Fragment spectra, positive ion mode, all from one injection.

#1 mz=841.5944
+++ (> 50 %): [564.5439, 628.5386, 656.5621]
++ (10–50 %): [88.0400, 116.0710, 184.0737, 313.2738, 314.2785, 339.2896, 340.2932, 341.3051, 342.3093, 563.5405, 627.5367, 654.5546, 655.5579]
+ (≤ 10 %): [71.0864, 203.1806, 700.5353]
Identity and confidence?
Small ions: 116.0710 C5H10NO2+, 88.0400 C3H6NO2+. It comes off at 1065 s.

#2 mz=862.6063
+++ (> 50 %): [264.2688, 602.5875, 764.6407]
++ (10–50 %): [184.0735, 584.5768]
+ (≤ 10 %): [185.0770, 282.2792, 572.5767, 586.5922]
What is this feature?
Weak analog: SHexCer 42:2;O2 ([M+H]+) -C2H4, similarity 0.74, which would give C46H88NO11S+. It comes off at 1071 s.

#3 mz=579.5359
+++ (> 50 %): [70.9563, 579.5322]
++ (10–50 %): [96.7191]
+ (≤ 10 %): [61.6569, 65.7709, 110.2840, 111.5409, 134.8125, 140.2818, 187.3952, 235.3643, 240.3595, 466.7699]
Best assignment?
Tentative composition C37H71O4+. This scan alone may not settle the call. It comes off at 1071 s.

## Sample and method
Species: Mus musculus
MS platform: Q Exactive
Genotype: wild type
Material: whole brain
Extract: chloroform lipid extract, 3x diluted
Study: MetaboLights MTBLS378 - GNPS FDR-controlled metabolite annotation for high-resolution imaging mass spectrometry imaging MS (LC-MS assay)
